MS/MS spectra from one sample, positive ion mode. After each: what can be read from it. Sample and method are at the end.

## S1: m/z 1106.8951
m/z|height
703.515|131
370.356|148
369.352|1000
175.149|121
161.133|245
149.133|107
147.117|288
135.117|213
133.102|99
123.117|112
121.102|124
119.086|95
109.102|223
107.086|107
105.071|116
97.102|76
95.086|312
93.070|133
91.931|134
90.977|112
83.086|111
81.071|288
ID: Small ions: 121.102 C9H13+, 109.102 C8H13+, 107.086 C8H11+, 105.071 C8H9+, 97.102 C7H13+, 95.086 C7H11+, 93.070 C7H9+, 83.086 C6H11+, 81.071 C6H9+. Formula: undetermined. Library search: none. Retention time: 962 s.

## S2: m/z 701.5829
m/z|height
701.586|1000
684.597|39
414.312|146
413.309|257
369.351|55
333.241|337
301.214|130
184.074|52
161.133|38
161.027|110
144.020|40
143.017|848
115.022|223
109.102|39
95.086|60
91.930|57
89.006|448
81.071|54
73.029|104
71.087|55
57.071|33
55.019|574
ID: Ion formula probably C46H78NaO3+. Another ion of the same compound would help confirm this. Retention time: 972 s.

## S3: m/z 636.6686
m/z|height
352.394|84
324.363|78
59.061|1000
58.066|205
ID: Small ions: 59.061 C2H7N2+, 58.066 C3H8N+. Formula: undetermined. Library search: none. Retention time: 981 s.

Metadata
Organism or sample type: Homo sapiens
Acquired on: Q-Exactive
Preparation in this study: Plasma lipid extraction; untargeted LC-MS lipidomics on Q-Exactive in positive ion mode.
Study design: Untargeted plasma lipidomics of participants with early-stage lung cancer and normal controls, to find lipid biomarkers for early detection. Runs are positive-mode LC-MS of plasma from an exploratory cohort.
Material: plasma
Method: positive mode LC-MS, Q-Exactive
Clinical group: normal control
Project: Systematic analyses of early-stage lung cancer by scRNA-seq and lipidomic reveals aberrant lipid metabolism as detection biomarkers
